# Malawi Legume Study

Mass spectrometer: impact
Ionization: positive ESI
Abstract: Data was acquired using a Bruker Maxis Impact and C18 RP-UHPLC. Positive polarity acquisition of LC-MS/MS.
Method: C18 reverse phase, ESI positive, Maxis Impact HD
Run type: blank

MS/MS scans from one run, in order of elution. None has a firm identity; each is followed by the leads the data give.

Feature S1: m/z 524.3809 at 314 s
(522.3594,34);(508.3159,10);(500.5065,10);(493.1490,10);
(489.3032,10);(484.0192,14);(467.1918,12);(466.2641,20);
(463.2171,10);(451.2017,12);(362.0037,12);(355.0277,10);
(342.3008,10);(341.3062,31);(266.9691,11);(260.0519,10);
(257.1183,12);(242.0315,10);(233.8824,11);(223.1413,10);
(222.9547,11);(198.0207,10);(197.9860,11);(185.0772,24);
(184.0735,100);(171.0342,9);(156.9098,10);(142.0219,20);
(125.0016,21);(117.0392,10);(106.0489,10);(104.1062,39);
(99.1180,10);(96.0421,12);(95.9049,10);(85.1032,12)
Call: By mass alone: 106.0489 C3H8NO3+, 104.1062 C5H14NO+, 99.1180 C7H15+. No confident formula. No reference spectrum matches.

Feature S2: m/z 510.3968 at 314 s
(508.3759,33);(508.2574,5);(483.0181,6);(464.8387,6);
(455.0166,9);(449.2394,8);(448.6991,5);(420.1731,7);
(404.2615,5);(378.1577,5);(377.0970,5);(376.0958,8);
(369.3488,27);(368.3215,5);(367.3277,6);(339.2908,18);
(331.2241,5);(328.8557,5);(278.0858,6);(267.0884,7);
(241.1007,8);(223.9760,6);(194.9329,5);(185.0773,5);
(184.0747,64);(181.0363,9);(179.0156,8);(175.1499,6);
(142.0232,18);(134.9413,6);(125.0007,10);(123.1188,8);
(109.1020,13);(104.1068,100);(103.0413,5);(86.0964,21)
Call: The ion is C26H57NO6P+. A better scan would help confirm this.

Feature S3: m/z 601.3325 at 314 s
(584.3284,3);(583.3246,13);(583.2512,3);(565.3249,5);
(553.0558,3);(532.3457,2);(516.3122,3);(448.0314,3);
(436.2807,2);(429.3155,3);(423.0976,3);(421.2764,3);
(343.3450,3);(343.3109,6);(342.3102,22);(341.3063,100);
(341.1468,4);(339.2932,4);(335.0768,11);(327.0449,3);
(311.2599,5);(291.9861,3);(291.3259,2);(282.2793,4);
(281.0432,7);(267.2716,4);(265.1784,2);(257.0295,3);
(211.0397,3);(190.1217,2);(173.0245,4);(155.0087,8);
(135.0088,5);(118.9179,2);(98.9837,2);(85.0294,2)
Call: Likely the lipid LPI 18:0 (C27H53O12P, [M+H]+).
Peak formulas, by exact mass: 583.3246 C27H52O11P+; 341.3063 C21H41O3+; 311.2599 C19H35O3+
